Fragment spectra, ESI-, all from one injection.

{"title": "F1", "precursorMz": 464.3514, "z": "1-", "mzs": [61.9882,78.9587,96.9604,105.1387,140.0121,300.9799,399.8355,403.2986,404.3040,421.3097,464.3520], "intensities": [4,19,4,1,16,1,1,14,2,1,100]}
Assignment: Ranked ion formulas (unconfirmed): C24H51NO5P- (score 0.56, explains 69%). Assuming C24H51NO5P-: peaks explained: 421.3097 C22H46O5P-, 403.2986 C22H44O4P-, 140.0121 C2H7NO4P-, 78.9587 O3P-. Observed at 442 s. Energy setting: 28.

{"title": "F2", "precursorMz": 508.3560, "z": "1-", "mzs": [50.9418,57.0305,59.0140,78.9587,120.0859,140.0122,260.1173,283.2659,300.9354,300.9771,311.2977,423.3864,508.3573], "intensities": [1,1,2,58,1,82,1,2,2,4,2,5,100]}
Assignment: [M-H]- of C29H52NO4P; best candidate, uncertain: CC(C)CCCC(C)C1CCC2C3CC=C4CC(OP(=O)(O)OCCN)CCC4(C)C3CCC12C. Confidence 0.56. Observed at 446 s. Energy setting: 28.
Chance of each structure for C29H52NO4P [M-H]-: 0.56 CC(C)CCCC(C)C1CCC2C3CC=C4CC(OP(=O)(O)OCCN)CCC4(C)C3CCC12C; 0.44 other
Fragment ions: 508.3573 C29H51NO4P- (precursor); 140.0122 C2H7NO4P-; 78.9587 O3P-

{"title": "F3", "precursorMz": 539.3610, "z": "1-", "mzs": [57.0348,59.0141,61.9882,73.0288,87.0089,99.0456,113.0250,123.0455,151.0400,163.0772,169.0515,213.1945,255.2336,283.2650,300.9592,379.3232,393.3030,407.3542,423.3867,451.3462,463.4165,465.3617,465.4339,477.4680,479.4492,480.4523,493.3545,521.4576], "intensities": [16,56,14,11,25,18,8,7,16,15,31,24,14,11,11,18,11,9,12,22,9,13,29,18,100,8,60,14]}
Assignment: Neutral losses: CH2O2 to 493.3545, C2H2O3 to 465.3617, C6H10O4 to 393.3030. Small ions: 123.0455 C7H7O2-, 113.0250 C5H5O3-, 99.0456 C5H7O2-, 87.0089 C3H3O3-, 59.0141 C2H3O2-, 57.0348 C3H5O-. Observed at 435 s. Energy setting: 28.

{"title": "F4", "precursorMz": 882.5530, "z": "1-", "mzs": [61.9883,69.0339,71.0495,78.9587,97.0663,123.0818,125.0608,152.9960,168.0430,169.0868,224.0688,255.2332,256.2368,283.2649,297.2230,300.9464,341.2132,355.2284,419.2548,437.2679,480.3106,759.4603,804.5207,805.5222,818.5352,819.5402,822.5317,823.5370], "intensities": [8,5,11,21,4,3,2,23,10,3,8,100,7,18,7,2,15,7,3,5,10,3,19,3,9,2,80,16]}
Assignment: Likely formula C46H80NO10P ([M+HCOO]-, ion C47H81NO12P-). Class: Glycerophospholipids. Confidence 0.93. Observed at 440 s. Energy setting: 28.
Fragment ions: 822.5317 C45H77NO10P-; 818.5352 C46H77NO9P-; 804.5207 C45H75NO9P-; 480.3106 C23H47NO7P-; 437.2679 C21H42O7P-; 355.2284 C23H31O3-; 341.2132 C22H29O3-; 297.2230 C21H29O-; 283.2649 C18H35O2-; 255.2332 C16H31O2-; 224.0688 C7H15NO5P-; 168.0430 C4H11NO4P-; 152.9960 C3H6O5P-; 97.0663 C6H9O-; 78.9587 O3P-; 71.0495 C4H7O-; 69.0339 C4H5O-

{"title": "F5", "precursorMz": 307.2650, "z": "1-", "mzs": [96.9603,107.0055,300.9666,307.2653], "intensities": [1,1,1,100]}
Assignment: Best ion formula, uncertain: C20H35O2-. Observed at 433 s. Energy setting: 28.

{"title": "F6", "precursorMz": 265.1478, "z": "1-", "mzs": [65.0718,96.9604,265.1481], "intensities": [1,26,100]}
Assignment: Likely formula C12H26O4S ([M-H]-, ion C12H25O4S-). Class: Organic sulfuric acids and derivatives. This scan alone may not settle the call. Confidence 0.74. Observed at 434 s. Energy setting: 28.
Chance of each structure for C12H26O4S [M-H]-: 0.29 Dodecyl sulfate, CCCCCCCCCCCCOS(=O)(=O)O; 0.03 dodecan-5-yl hydrogen sulfate, CCCCCCCC(CCCC)OS(=O)(=O)O; 0.03 dodecan-4-yl hydrogen sulfate, CCCCCCCCC(CCC)OS(=O)(=O)O; 0.65 other
Fragment ions: 265.1481 C12H25O4S- (precursor); 96.9604 HO4S-

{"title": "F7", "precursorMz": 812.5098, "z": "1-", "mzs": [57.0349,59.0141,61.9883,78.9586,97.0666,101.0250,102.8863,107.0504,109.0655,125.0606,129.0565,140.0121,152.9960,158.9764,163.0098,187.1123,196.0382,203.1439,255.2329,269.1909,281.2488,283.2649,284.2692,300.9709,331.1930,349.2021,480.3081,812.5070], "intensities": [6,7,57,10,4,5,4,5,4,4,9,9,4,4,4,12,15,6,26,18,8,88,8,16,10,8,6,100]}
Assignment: Best ion formula, uncertain: C43H75NO11P-. Confidence 0.78. Observed at 438 s. Energy setting: 28.
Fragment ions: 812.5070 C43H75NO11P- (precursor); 349.2021 C20H29O5-; 331.1930 C20H27O4-; 283.2649 C18H35O2-; 281.2488 C18H33O2-; 269.1909 C19H25O-; 255.2329 C16H31O2-; 203.1439 C14H19O-; 196.0382 C5H11NO5P-; 187.1123 C13H15O-; 152.9960 C3H6O5P-; 140.0121 C2H7NO4P-; 129.0565 C6H9O3-; 125.0606 C7H9O2-; 109.0655 C7H9O-; 107.0504 C7H7O-; 101.0250 C4H5O3-; 97.0666 C6H9O-; 78.9586 O3P-; 59.0141 C2H3O2-; 57.0349 C3H5O-

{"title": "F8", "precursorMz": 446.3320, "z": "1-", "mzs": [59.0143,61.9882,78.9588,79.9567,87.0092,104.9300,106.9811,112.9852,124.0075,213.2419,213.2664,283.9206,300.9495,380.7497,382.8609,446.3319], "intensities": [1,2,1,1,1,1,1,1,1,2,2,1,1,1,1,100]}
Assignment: Best ion formula, uncertain: C24H48NO4S-. Observed at 439 s. Energy setting: 28.

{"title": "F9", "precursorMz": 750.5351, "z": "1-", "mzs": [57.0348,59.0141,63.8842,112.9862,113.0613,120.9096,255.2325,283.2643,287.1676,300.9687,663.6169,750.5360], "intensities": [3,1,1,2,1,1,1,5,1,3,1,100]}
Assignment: Small ions: 113.0613 C6H9O2-, 59.0141 C2H3O2-, 57.0348 C3H5O-. Observed at 446 s. Energy setting: 28.

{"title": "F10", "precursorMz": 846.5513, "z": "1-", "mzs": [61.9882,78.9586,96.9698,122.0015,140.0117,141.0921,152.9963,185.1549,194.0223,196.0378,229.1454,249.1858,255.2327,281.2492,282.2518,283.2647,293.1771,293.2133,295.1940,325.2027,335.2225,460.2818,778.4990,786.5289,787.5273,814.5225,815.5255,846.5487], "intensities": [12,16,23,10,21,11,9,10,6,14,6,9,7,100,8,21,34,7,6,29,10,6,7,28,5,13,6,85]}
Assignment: Neutral losses: C2H4O2 to 786.5289. Small ions: 141.0921 C8H13O2-. Observed at 442 s. Energy setting: 28.

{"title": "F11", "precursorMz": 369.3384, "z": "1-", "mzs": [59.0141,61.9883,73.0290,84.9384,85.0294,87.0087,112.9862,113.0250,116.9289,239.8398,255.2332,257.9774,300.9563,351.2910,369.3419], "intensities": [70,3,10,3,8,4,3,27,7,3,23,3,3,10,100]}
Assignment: Ranked ion formulas (unconfirmed): C23H45O3- (score 0.93, explains 62%). The first would be C23H46O3 as [M-H]-. Assuming C23H45O3-: peaks explained: 255.2332 C16H31O2-, 87.0087 C3H3O3-, 85.0294 C4H5O2-, 73.0290 C3H5O2-, 59.0141 C2H3O2-. The spectrum may be mixed. Observed at 439 s. Energy setting: 28.

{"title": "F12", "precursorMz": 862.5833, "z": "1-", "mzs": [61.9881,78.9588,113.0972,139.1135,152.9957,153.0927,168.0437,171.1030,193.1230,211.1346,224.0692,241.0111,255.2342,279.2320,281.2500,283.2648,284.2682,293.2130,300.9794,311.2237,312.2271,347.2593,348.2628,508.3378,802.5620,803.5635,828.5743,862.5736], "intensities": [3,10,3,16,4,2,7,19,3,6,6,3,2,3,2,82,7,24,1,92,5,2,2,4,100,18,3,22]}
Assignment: Likely the lipid PC 36:2;O2 (C44H84NO10P, [M+HCOO]-). Confidence 0.82. Observed at 439 s. Energy setting: 28.
Fragment ions: 862.5736 C45H85NO12P- (precursor); 802.5620 C43H81NO10P-; 311.2237 C18H31O4-; 293.2130 C18H29O3-; 283.2648 C18H35O2-; 224.0692 C7H15NO5P-; 211.1346 C12H19O3-; 171.1030 C9H15O3-; 168.0437 C4H11NO4P-; 152.9957 C3H6O5P-; 139.1135 C9H15O-; 78.9588 O3P-

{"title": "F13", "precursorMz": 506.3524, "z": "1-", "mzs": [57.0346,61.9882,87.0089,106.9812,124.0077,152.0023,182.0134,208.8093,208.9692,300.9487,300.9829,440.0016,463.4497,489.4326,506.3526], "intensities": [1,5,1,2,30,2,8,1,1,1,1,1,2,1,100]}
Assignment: Ranked ion formulas (unconfirmed): C26H52NO6S- (score 0.58, explains 67%). Assuming C26H52NO6S-: main product ions: 182.0134 C4H8NO5S-, 152.0023 C3H6NO4S-, 124.0077 C2H6NO3S-, 106.9812 C2H3O3S-, 87.0089 C3H3O3-. Observed at 435 s. Energy setting: 28.

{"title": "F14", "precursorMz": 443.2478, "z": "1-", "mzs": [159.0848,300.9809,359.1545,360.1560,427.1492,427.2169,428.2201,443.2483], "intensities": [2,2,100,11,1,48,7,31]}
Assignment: Ranked ion formulas (unconfirmed): C23H39O6S- (score 0.87, explains 68%). The first would be C23H40O6S as [M-H]-. Assuming C23H39O6S-: main product ions: 427.2169 C22H35O6S-, 359.1545 C17H27O6S-. Observed at 447 s. Energy setting: 28.

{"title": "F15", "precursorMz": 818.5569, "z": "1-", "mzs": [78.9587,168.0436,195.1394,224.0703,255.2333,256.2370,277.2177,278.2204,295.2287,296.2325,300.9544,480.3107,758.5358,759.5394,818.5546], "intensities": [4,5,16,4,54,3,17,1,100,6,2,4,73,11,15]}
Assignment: Tentatively the lipid PC 34:2;O (C42H80NO9P, [M+HCOO]-). Confidence 0.70. Observed at 442 s. Energy setting: 28.
Fragment ions: 818.5546 C43H81NO11P- (precursor); 758.5358 C41H77NO9P-; 295.2287 C18H31O3-; 277.2177 C18H29O2-; 255.2333 C16H31O2-; 195.1394 C12H19O2-; 168.0436 C4H11NO4P-; 78.9587 O3P-

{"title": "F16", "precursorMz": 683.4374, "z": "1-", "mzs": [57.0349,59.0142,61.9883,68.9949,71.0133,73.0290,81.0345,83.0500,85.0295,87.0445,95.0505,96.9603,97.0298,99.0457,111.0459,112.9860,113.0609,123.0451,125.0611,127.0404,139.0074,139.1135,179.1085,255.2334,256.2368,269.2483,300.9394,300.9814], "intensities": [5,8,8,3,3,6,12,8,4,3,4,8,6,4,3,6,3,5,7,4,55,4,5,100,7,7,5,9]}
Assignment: Small ions: 125.0611 C7H9O2-, 123.0451 C7H7O2-, 97.0298 C5H5O2-, 83.0500 C5H7O-, 81.0345 C5H5O-, 73.0290 C3H5O2-, 59.0142 C2H3O2-, 57.0349 C3H5O-. Observed at 445 s. Energy setting: 28.

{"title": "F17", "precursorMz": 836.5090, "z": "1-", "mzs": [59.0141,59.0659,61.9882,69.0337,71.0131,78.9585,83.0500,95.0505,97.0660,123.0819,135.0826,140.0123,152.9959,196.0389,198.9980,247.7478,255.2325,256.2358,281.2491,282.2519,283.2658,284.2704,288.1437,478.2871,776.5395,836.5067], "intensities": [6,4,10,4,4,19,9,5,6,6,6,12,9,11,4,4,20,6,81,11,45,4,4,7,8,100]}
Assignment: Best ion formula, uncertain: C43H76NNaO11P-. Another ion of the same compound would help confirm this. Confidence 0.87. Observed at 435 s. Energy setting: 28.
Fragment ions: 836.5067 C43H76NNaO11P- (precursor); 288.1437 C11H23NNaO6-; 283.2658 C18H35O2-; 281.2491 C18H33O2-; 255.2325 C16H31O2-; 135.0826 C9H11O-; 123.0819 C8H11O-; 97.0660 C6H9O-; 95.0505 C6H7O-; 83.0500 C5H7O-; 78.9585 O3P-; 71.0131 C3H3O2-; 59.0141 C2H3O2-

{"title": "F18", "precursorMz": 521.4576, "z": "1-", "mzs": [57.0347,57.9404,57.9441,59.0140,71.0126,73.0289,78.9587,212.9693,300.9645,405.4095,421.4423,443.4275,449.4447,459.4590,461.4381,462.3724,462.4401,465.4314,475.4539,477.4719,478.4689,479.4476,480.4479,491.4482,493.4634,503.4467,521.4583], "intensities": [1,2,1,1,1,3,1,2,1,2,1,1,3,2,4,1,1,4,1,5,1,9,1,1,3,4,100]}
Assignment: Best ion formula, uncertain: C33H61O4-. Confidence 0.88. Observed at 444 s. Energy setting: 28.
Fragment ions: 521.4583 C33H61O4- (precursor); 503.4467 C33H59O3-; 493.4634 C32H61O3-; 491.4482 C32H59O3-; 479.4476 C31H59O3-; 475.4539 C32H59O2-; 465.4314 C30H57O3-; 461.4381 C31H57O2-; 459.4590 C32H59O-; 443.4275 C31H55O-; 421.4423 C29H57O-; 405.4095 C28H53O-; 73.0289 C3H5O2-; 59.0140 C2H3O2-; 57.0347 C3H5O-

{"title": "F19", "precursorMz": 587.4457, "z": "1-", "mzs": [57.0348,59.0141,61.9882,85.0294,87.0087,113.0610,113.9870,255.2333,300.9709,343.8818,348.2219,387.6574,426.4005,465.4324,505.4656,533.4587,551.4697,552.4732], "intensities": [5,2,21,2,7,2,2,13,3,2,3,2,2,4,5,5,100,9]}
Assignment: Best ion formula, uncertain: C34H64ClO5-. Another ion of the same compound would help confirm this. Confidence 0.86. Observed at 438 s. Energy setting: 28.
Fragment ions: 551.4697 C34H63O5-; 533.4587 C34H61O4-; 465.4324 C30H57O3-; 255.2333 C16H31O2-; 87.0087 C3H3O3-; 57.0348 C3H5O-

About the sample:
Species: Mus musculus
Instrument: Thermo Q Exactive HF hybrid Orbitrap
Sample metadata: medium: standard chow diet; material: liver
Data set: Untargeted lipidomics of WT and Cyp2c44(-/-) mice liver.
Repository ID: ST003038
